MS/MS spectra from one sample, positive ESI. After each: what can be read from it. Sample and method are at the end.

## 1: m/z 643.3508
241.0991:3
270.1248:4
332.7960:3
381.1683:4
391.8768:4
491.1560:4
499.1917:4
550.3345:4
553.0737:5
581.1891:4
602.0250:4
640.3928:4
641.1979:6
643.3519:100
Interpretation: Best ion formula, uncertain: C27H56NaO15+. This ion alone may not settle the call. Retention 170 s.

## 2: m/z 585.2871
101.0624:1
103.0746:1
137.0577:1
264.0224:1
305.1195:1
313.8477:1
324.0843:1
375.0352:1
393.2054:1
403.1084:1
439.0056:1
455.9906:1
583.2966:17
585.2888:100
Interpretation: Best ion formula, uncertain: C24H50KO13+. A better scan would help confirm this. Retention 171 s.

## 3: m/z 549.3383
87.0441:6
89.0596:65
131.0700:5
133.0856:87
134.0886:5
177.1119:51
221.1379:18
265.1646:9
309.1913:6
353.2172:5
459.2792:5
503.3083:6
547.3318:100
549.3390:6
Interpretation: Low-mass fragments fit 89.0596 C4H9O2+, 87.0441 C4H7O2+. Retention 172 s.

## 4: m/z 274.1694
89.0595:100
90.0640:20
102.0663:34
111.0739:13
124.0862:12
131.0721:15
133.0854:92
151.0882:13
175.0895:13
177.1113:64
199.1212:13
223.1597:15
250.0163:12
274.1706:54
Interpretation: Low-mass fragments fit 124.0862 C6H10N3+. Retention 172 s.

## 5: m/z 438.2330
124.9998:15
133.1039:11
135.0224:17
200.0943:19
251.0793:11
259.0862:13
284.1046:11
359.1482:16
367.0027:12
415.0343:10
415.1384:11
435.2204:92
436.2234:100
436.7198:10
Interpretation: Best ion formula, uncertain: C17H37NNaO10+. This ion alone may not settle the call. Some main peaks are unassigned, so the spectrum may be mixed. Retention 173 s.

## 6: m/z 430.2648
87.0443:100 [C4H7O2+]
89.0600:25 [C4H9O2+]
103.0400:17
133.0871:19
177.1113:15 [C8H17O4+]
219.1221:9 [C10H19O5+]
369.2058:10
400.9720:7
413.2386:65 [C18H37O10+ (NH3 lost)]
414.1870:8
414.2492:18
415.2560:9
428.2411:7
430.2637:53 [precursor]
Interpretation: Best ion formula, uncertain: C18H40NO10+. This ion alone may not settle the call. Retention 174 s.

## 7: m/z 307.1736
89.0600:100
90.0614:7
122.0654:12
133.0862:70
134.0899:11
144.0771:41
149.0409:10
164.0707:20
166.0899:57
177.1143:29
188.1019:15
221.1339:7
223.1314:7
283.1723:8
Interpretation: Low-mass fragments fit 89.0600 C4H9O2+. Retention 176 s.

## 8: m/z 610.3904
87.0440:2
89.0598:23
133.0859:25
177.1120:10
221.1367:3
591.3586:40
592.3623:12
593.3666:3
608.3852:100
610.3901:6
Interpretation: Low-mass fragments fit 89.0598 C4H9O2+. Retention 176 s.

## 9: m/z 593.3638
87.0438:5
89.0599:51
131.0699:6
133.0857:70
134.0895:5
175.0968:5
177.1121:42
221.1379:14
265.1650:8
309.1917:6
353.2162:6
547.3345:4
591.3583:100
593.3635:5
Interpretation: Low-mass fragments fit 89.0599 C4H9O2+, 87.0438 C4H7O2+. Retention 177 s.

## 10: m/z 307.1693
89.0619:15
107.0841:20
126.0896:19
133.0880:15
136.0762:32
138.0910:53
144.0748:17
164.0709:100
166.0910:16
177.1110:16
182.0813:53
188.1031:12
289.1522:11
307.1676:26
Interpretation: Unassigned. Retention 178 s.

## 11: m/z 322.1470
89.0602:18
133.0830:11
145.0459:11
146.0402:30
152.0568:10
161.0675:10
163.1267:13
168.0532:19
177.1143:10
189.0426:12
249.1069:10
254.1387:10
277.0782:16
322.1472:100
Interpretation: Low-mass fragments fit 89.0602 C4H9O2+. Retention 179 s.

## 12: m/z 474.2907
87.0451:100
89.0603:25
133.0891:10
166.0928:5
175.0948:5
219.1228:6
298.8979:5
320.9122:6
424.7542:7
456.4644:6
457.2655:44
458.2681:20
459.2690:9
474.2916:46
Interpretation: Best ion formula, uncertain: C20H44NO11+. This ion alone may not settle the call. Retention 179 s.

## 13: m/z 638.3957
87.0447:10 [C4H7O2+]
89.0602:58 [C4H9O2+]
90.0627:8
131.0708:6 [C6H11O3+]
133.0860:80
134.0890:6
175.0961:8 [C8H15O4+]
177.1129:43 [C8H17O4+]
221.1379:19 [C10H21O5+]
265.1648:10 [C12H25O6+]
309.1919:8 [C14H29O7+]
635.3851:100
636.3898:40
638.3967:12
Interpretation: C27H60NO15+; most likely C27H56O15 as [M+NH4]+. No structure assigned. Retention 179 s.
Structure candidates for C27H56O15 [M+NH4]+, most likely first: 6% OCCOCCOCCOCCOCCOCCOCCOCCOCCOCCOCCOCCOCCOCO (in silico); 5% OCCOCCOCCOCCOCCOCCOCCOCCOCCOCCOCCOCCOCC(O)CO (in silico); 89% none of these

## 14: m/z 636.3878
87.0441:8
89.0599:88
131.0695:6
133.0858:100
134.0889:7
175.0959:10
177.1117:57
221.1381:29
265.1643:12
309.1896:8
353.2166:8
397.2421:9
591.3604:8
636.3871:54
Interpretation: Low-mass fragments fit 89.0599 C4H9O2+, 87.0441 C4H7O2+. Retention 180 s.

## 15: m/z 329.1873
89.0599:100
90.0640:8
133.0859:59
144.0778:63
166.0908:64
175.0974:7
177.1123:27
178.1181:5
188.1032:27
210.1144:6
221.1390:7
283.1788:5 [C18H23N2O+ (CH2O2 lost)]
287.1465:6
329.1833:11 [precursor]
Interpretation: Best ion formula, uncertain: C19H25N2O3+. A better scan would help confirm this. Retention 181 s.

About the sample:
Sample origin: Homo sapiens
MS platform: maXis
Study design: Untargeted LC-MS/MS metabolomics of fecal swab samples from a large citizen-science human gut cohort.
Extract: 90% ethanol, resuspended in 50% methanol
Material: feces
Clinical group: unhealthy (not otherwise specified)
Data set: AmericanGut3K dataset
